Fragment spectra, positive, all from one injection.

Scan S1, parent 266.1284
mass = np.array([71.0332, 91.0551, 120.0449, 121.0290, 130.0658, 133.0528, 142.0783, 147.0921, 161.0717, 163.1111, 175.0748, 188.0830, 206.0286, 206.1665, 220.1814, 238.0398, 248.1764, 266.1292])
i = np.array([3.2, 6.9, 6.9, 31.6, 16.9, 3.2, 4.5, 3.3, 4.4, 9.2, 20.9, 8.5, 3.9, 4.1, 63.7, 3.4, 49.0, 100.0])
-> Neutral losses: C6H6 to 188.0830. By mass alone: 147.0921 C9H11N2+, 130.0658 C9H8N+, 91.0551 C7H7+. Commonly read as 130.0658 (indole methylene), though other structures fit. It comes off at 148 s.

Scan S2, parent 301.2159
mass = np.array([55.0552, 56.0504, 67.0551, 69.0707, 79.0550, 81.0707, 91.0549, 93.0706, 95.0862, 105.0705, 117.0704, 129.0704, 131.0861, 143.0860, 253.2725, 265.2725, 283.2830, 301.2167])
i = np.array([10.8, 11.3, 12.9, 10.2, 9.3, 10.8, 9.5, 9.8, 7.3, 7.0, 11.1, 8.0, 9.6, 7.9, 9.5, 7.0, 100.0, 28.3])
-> Composition C20H29O2+; not identified further. Some main peaks are unassigned, so the spectrum may be mixed. It comes off at 169 s.

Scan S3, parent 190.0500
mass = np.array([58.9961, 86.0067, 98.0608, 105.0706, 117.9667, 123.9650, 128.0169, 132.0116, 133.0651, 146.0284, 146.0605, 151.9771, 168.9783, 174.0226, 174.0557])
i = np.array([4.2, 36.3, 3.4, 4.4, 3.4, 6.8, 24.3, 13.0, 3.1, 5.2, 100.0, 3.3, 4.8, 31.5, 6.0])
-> C10H8NO3+; most likely C10H7NO3 as [M+H]+. No structure assigned. Some main peaks are unassigned, so the spectrum may be mixed. It comes off at 116 s.

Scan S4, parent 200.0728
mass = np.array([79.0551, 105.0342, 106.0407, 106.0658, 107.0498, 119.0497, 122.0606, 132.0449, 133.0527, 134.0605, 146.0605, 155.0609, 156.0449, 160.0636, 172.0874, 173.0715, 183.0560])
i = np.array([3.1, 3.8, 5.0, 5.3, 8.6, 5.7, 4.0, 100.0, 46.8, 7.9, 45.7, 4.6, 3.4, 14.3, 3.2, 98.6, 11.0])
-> By mass alone: 107.0498 C7H7O+, 106.0658 C7H8N+. It comes off at 159 s.

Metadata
Sample origin: Mus musculus
Instrument: Q Exactive Plus
Study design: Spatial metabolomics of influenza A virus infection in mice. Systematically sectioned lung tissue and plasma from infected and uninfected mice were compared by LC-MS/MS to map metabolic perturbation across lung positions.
Sample: material: lung tissue; health: influenza; treatment: influenza A virus infection; extract: methanol-water then dichloromethane-methanol; latitude and longitude as deposited: 35.19 N, 97.44 W; method: C8 reverse phase, positive polarity, ddMS2, Q Exactive Plus
Title: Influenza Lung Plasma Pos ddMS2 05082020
